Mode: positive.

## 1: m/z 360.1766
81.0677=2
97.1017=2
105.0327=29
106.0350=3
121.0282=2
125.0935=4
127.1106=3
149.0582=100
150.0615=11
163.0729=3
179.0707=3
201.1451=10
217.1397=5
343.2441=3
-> The ion is C20H26NO5+. A better scan would help confirm this. Much of the strong signal is not assigned to this ion. Retention 6.0 min.

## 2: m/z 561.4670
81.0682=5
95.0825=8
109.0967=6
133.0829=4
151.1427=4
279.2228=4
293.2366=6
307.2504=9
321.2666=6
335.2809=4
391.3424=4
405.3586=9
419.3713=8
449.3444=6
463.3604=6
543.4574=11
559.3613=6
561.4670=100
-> Neutral losses: H2O to 543.4574. No formula scored well. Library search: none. Retention 6.9 min.

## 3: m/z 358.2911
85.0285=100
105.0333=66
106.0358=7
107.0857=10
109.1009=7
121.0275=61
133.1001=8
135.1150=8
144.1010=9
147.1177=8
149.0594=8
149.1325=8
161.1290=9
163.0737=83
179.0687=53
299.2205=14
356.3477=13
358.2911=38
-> The ion is C20H40NO4+. Likely class: Fatty Acyls. A better scan would help confirm this. Confidence 0.94. Retention 5.9 min.
Assigned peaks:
  m/z 299.2205 C17H31O4+ (loss of C3H9N)
  m/z 149.1325 C11H17+
  m/z 149.0594 C9H9O2+
  m/z 147.1177 C11H15+
  m/z 144.1010 C7H14NO2+
  m/z 133.1001 C10H13+
  m/z 121.0275 C7H5O2+
  m/z 109.1009 C8H13+
  m/z 107.0857 C8H11+
  m/z 105.0333 C7H5O+
  m/z 85.0285 C4H5O2+

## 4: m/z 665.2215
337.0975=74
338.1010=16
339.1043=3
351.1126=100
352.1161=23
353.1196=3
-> Tentative formulas, best first: C35H37O13+ (100% of fragment height); C42H33O8+ (100% of fragment height). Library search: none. Retention 6.4 min.

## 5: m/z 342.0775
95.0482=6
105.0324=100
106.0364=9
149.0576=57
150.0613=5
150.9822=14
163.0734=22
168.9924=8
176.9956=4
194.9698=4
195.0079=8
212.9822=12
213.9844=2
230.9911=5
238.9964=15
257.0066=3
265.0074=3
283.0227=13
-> Reads as calcium adduct ion (CaC17H19N2OCl+). Confidence 0.55. Retention 6.1 min.

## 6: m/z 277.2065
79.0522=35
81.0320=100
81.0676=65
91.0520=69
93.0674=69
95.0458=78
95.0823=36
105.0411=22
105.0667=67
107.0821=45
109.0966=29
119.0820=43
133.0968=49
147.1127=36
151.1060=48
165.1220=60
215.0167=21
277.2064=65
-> No formula scored well. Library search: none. Retention 6.8 min.

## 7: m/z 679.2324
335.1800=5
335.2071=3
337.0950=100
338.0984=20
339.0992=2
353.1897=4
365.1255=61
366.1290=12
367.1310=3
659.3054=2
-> Tentative formulas, best first: C43H35O8+ (89% of fragment height). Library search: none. Retention 6.6 min.

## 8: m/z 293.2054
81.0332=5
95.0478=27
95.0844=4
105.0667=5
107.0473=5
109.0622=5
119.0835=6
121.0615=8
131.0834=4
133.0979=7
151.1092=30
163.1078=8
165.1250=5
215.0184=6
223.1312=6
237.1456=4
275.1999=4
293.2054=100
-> Neutral losses: C4H8 to 237.1456. No formula scored well. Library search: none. Retention 6.2 min.

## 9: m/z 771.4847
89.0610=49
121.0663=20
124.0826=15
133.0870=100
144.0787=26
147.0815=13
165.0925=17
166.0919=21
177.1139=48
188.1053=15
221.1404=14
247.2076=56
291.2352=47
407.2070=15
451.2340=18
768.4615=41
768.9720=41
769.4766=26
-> Low-mass fragments fit 89.0610 C4H9O2+. No formula scored well. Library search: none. Retention 6.9 min.

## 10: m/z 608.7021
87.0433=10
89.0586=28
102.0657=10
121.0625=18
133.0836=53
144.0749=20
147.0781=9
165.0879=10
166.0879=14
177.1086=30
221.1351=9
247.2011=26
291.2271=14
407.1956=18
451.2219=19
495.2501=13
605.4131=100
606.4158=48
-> Low-mass fragments fit 89.0586 C4H9O2+, 87.0433 C4H7O2+. No formula scored well. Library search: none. Retention 6.9 min.

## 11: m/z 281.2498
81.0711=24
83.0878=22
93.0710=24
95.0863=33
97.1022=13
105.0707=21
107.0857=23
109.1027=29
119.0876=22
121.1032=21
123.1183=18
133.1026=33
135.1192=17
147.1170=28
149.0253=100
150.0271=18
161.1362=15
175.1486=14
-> The ion is C18H33O2+. Confidence 1.00. Retention 6.9 min.
Assigned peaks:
  m/z 147.1170 C11H15+
  m/z 135.1192 C10H15+
  m/z 133.1026 C10H13+
  m/z 123.1183 C9H15+
  m/z 121.1032 C9H13+
  m/z 119.0876 C9H11+
  m/z 109.1027 C8H13+
  m/z 107.0857 C8H11+
  m/z 105.0707 C8H9+
  m/z 97.1022 C7H13+
  m/z 95.0863 C7H11+
  m/z 93.0710 C7H9+
  m/z 83.0878 C6H11+
  m/z 81.0711 C6H9+

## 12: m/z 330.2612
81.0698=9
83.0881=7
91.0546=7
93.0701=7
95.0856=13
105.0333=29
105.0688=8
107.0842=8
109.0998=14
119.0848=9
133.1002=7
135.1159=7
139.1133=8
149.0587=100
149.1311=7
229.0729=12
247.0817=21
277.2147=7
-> Best ion formula, uncertain: C18H36NO4+. A better scan would help confirm this. Retention 5.9 min.

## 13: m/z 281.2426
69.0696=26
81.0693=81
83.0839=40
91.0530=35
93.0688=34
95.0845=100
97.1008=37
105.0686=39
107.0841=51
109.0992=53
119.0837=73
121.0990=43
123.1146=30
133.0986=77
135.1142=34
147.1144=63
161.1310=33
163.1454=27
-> Low-mass fragments fit 69.0696 C5H9+. No formula scored well. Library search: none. Retention 6.9 min.

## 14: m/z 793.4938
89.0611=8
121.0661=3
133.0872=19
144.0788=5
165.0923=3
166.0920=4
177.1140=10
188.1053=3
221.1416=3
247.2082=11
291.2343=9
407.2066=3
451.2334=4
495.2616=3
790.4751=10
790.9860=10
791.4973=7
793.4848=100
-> Low-mass fragments fit 89.0611 C4H9O2+. No formula scored well. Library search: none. Retention 6.9 min.

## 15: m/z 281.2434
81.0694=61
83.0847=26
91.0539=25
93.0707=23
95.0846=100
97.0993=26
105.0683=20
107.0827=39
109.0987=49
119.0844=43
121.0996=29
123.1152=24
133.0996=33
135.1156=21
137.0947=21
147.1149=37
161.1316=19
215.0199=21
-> Low-mass fragments fit 83.0847 C6H11+. No formula scored well. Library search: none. Retention 6.1 min.

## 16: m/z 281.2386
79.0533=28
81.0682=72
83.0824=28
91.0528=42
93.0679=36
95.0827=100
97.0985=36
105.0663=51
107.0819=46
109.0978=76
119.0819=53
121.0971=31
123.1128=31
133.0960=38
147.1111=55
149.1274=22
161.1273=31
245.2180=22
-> Neutral losses: 2 H2O to 245.2180. No formula scored well. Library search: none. Retention 6.7 min.

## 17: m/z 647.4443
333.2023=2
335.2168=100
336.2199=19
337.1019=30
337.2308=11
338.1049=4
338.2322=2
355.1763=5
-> The ion is C36H64NaO8+. Retention 5.9 min.

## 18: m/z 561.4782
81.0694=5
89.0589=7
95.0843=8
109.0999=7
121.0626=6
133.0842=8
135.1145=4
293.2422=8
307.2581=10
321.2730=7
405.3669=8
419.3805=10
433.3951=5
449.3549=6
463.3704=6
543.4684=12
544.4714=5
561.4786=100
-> Neutral losses: H2O to 543.4684. Low-mass fragments fit 89.0589 C4H9O2+. No formula scored well. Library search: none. Retention 6.9 min.

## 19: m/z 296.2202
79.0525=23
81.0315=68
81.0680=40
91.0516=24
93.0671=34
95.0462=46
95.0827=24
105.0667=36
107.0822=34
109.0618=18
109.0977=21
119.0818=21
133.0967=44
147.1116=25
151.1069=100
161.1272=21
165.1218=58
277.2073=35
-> Low-mass fragments fit 151.1069 C5H15N2O3+. No formula scored well. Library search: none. Retention 6.8 min.

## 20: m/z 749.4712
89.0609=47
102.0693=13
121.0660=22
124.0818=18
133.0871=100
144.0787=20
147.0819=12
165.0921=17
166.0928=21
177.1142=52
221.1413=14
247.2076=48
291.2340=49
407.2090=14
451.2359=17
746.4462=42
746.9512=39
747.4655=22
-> Low-mass fragments fit 89.0609 C4H9O2+. No formula scored well. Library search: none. Retention 6.9 min.

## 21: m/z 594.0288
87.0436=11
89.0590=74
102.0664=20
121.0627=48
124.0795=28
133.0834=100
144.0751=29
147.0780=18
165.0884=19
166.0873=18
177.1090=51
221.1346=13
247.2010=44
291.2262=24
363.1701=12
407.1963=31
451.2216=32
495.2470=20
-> Low-mass fragments fit 89.0590 C4H9O2+, 87.0436 C4H7O2+. No formula scored well. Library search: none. Retention 6.9 min.

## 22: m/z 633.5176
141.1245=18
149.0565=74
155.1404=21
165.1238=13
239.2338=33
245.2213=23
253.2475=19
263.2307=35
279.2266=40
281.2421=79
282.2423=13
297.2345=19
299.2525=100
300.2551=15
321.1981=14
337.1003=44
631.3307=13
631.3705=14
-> No formula scored well. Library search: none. Retention 6.3 min.

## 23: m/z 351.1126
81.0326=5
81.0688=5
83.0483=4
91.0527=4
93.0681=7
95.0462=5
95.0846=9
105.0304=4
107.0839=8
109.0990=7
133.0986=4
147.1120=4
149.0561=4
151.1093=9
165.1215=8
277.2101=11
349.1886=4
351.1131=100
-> Low-mass fragments fit 147.1120 C6H15N2O2+. No formula scored well. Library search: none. Retention 6.4 min.

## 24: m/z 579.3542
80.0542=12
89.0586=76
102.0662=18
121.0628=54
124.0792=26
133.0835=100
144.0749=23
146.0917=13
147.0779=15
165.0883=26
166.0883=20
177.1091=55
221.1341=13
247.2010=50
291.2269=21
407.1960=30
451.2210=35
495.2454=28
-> Low-mass fragments fit 146.0917 C5H12N3O2+, 89.0586 C4H9O2+. No formula scored well. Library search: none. Retention 6.9 min.

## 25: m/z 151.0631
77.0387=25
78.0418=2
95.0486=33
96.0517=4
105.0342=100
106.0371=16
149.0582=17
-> C6H7N4O+; most likely C6H6N4O as [M+H]+. No structure assigned. A better scan would help confirm this. Confidence 0.79. Retention 6.0 min.

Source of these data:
Species: Homo sapiens
Mass spectrometer: maXis
Preparation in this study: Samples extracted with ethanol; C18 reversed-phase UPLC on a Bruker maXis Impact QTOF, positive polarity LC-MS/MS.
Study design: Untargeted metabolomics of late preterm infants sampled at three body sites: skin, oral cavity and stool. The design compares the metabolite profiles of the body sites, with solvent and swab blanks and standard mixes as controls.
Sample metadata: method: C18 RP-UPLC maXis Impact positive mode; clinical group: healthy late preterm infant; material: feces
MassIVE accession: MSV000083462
